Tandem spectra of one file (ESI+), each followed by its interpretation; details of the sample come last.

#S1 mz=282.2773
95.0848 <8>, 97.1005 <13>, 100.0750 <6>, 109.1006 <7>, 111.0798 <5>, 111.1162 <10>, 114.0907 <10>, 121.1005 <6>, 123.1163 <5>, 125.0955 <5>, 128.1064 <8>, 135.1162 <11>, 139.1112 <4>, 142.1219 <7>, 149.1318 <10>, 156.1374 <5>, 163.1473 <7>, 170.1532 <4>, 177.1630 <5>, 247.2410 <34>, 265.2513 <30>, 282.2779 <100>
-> Tentatively the lipid FA 18:1 amide (C18H35NO, [M+H]+). Confidence 0.61. Eluted at 25.5 min.

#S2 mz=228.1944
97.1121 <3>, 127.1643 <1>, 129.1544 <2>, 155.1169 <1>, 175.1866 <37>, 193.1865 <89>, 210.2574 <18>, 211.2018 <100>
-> Best ion formula, uncertain: C13H26NO2+. A better scan would help confirm this. Some main peaks are unassigned, so the spectrum may be mixed. Eluted at 25.1 min.

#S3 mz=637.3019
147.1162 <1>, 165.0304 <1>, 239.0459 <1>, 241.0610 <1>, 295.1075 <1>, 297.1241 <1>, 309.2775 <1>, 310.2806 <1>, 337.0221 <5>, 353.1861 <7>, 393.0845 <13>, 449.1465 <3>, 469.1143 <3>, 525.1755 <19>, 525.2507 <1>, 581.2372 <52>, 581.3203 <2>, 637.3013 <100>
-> Best ion formula, uncertain: C33H51O8P2+. A better scan would help confirm this. Eluted at 25.0 min.

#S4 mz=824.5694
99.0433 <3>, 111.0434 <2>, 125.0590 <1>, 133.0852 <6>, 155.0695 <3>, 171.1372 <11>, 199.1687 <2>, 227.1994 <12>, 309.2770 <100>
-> Best ion formula, uncertain: C42H82NO14+. Confidence 0.70. Eluted at 24.2 min.
Chance of each structure for C42H78O14 [M+NH4]+: CCCCCCCCC=CCCCCCCCC(=O)OCCOCCOCCOCCOCCOCCOCCOCCOCCOC(=O)CCCCC(=O)O (in silico) (0.16); something else (0.84)

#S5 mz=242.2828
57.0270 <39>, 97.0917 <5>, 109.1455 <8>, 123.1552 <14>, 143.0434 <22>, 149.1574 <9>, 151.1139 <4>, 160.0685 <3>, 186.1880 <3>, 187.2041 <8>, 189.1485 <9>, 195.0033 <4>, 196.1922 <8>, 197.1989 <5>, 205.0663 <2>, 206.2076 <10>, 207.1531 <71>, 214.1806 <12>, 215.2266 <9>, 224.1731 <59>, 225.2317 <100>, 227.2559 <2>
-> Best ion formula, uncertain: C16H36N+. Some main peaks are unassigned, so the spectrum may be mixed. Eluted at 25.4 min.

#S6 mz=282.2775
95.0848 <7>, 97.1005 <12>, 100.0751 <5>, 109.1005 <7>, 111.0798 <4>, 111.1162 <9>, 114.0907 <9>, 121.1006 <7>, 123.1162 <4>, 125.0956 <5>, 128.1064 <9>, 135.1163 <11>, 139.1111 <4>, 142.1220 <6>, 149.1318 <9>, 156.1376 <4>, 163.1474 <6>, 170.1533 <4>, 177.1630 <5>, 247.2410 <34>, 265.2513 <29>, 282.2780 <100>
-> Tentatively the lipid FA 18:1 amide (C18H35NO, [M+H]+). Confidence 0.53. Eluted at 24.4 min.

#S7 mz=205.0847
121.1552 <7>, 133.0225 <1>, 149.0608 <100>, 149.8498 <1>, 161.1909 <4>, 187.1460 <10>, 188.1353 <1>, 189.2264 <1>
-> Ion formula C12H13O3+; adduct and structure open. A better scan would help confirm this. Eluted at 25.0 min.

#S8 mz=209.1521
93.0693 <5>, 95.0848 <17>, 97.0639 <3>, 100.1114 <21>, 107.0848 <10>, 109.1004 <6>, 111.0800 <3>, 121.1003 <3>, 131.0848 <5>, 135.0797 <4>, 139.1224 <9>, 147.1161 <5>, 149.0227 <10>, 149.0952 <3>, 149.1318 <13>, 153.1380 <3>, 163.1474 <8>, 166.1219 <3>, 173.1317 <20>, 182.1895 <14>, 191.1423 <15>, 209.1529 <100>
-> Ion C13H21O2+, likely [M+H]+ of C13H20O2; structure open. Confidence 0.75. Eluted at 24.2 min.

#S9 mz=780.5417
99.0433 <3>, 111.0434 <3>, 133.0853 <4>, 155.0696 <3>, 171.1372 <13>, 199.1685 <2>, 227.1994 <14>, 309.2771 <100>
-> Ion C40H78NO13+, likely [M+NH4]+ of C40H74O13; structure open. Confidence 0.83. Eluted at 24.3 min.
Chance of each structure for C40H74O13 [M+NH4]+: CCCCCCCCC=CCCCCCCCC(=O)OCCOCCOCCOCCOCCOCCOCCOCCOC(=O)CCCCC(=O)O (in silico) (0.19); something else (0.81)

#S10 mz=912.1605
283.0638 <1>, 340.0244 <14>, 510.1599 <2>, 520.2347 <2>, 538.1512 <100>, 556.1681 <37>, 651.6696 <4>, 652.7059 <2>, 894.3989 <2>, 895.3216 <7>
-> [M+H]+ of C27H44N7O20P3S; best candidate, uncertain: 3-Hydroxy-3-methylglutaryl-CoA, CC(O)(CC(=O)O)CC(=O)SCCNC(=O)CCNC(=O)C(O)C(C)(C)COP(=O)(O)OP(=O)(O)OCC1OC(n2cnc3c(N)ncnc32)C(O)C1OP(=O)(O)O. A better scan would help confirm this. Confidence 0.56. Eluted at 25.0 min.
Chance of each structure for C27H44N7O20P3S [M+H]+: 3-Hydroxy-3-methylglutaryl-CoA, CC(O)(CC(=O)O)CC(=O)SCCNC(=O)CCNC(=O)C(O)C(C)(C)COP(=O)(O)OP(=O)(O)OCC1OC(n2cnc3c(N)ncnc32)C(O)C1OP(=O)(O)O (0.56); 3-Hydroxyadipyl-CoA, CC(C)(COP(=O)(O)OP(=O)(O)OCC1OC(n2cnc3c(N)ncnc32)C(O)C1OP(=O)(O)O)C(O)C(=O)NCCC(=O)NCCSC(=O)CC(O)CCC(=O)O (0.03); something else (0.41)

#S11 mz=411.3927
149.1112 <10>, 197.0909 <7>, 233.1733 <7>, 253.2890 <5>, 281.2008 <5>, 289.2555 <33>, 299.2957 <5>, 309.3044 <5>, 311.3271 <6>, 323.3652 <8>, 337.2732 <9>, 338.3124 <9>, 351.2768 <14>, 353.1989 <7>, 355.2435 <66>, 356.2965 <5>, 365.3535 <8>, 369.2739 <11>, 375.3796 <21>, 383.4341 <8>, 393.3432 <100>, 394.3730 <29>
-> Best ion formula, uncertain: C25H51N2O2+. Another ion of the same compound would help confirm this. Some main peaks are unassigned, so the spectrum may be mixed. Eluted at 24.6 min.

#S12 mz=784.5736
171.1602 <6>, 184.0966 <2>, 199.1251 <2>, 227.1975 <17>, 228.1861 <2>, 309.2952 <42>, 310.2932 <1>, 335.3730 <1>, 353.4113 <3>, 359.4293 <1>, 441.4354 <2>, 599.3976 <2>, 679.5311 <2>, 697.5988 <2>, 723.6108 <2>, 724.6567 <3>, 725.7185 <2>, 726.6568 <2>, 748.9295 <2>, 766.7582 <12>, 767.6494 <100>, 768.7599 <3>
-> Best ion formula, uncertain: C40H82NO13+. A better scan would help confirm this. Some main peaks are unassigned, so the spectrum may be mixed. Eluted at 24.7 min.

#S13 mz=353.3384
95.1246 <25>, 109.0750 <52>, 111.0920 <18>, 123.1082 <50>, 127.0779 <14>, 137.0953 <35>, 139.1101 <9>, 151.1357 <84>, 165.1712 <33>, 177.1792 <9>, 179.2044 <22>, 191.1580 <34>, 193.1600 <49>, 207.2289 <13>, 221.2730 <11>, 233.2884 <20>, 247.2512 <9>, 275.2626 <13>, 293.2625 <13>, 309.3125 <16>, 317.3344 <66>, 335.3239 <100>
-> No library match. Formula: undetermined. By mass alone: 137.0953 C9H13O+, 109.0750 C6H9N2+. Eluted at 25.1 min.

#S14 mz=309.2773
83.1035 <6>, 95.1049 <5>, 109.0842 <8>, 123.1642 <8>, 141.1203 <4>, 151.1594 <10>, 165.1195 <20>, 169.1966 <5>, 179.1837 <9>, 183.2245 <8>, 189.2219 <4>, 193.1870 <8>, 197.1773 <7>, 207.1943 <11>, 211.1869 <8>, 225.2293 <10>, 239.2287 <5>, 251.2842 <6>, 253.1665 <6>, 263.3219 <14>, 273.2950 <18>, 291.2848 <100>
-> Ion formula C20H37O2+; adduct and structure open. A better scan would help confirm this. Some main peaks are unassigned, so the spectrum may be mixed. Eluted at 24.2 min.

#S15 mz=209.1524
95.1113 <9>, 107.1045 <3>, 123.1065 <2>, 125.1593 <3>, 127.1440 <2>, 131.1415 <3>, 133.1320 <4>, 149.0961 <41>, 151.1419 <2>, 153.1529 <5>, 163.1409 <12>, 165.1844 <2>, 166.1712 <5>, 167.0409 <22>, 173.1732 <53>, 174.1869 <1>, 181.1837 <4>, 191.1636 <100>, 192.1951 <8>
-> Ion formula C13H21O2+; adduct and structure open. A better scan would help confirm this. Some main peaks are unassigned, so the spectrum may be mixed. Eluted at 25.4 min.

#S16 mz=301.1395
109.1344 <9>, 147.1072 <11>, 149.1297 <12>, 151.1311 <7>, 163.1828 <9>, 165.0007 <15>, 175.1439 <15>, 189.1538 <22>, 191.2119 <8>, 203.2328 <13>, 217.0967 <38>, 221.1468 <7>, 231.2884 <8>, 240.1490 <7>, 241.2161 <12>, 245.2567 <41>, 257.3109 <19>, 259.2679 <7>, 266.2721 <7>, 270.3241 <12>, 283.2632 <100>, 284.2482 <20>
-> Best ion formula, uncertain: C16H22NaO4+. Eluted at 24.6 min.

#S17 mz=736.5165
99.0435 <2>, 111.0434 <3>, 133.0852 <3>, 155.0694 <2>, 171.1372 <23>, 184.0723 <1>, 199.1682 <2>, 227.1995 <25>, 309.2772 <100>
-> Ion C38H74NO12+, likely [M+NH4]+ of C38H70O12; structure open. Confidence 0.76. Eluted at 24.7 min.
Chance of each structure for C38H70O12 [M+NH4]+: CCCCCCCCC=CCCCCCCCC(=O)OCCOCCOCCOCCOCCOCCOCCOC(=O)CCCCC(=O)O (in silico) (0.20); something else (0.80)

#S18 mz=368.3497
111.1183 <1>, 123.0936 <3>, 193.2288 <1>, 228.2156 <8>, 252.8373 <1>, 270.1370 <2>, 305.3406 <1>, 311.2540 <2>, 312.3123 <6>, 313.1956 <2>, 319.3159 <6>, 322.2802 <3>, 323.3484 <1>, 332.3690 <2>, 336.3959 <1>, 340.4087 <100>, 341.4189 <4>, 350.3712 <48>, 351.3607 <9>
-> Best ion formula, uncertain: C23H46NO2+. A better scan would help confirm this. Some main peaks are unassigned, so the spectrum may be mixed. Eluted at 24.4 min.

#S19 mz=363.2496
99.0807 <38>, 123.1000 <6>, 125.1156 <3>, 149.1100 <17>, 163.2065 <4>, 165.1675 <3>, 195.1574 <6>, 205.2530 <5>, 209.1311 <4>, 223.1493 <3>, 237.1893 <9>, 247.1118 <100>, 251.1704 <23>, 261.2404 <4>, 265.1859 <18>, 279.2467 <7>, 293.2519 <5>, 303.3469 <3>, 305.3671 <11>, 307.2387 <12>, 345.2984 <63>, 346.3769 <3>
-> Ion formula C22H35O4+; adduct and structure open. A better scan would help confirm this. Some main peaks are unassigned, so the spectrum may be mixed. Eluted at 24.9 min.

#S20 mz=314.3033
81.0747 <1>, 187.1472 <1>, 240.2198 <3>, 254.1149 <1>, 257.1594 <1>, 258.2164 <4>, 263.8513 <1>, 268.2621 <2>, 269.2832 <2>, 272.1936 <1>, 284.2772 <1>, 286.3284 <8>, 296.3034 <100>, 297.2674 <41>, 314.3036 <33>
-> Best ion formula, uncertain: C19H40NO2+. Some main peaks are unassigned, so the spectrum may be mixed. Eluted at 25.3 min.

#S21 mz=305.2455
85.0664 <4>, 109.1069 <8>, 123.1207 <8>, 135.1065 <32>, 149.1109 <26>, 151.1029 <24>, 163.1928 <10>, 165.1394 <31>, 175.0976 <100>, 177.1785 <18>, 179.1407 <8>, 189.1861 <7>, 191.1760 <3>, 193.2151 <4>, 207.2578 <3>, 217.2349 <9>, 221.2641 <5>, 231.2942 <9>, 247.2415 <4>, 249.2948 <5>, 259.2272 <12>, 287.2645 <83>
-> Best ion formula, uncertain: C20H33O2+. A better scan would help confirm this. Some main peaks are unassigned, so the spectrum may be mixed. Eluted at 24.2 min.

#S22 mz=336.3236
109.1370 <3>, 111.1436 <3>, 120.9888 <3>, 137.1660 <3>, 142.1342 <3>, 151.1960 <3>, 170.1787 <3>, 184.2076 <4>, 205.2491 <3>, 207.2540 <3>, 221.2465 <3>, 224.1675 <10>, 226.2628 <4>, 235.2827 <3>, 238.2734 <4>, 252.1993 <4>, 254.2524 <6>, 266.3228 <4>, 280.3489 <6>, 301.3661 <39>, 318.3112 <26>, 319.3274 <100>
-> Ion formula C22H42NO+; adduct and structure open. A better scan would help confirm this. Some main peaks are unassigned, so the spectrum may be mixed. Eluted at 25.0 min.

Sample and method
Organism: Homo sapiens
Acquired on: LTQ Orbitrap Velos
Preparation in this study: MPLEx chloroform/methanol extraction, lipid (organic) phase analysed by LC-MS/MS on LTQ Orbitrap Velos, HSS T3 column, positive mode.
Sample: extract: MPLEx chloroform phase (lipids); time: 48 h; treatment: icMERS-CoV infection; method: lipidomics, positive mode, HSS T3 column, LTQ Orbitrap Velos; material: primary human microvascular endothelial cells
Title: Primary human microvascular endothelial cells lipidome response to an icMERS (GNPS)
Keywords: omics, lipidomics, MERS-CoV
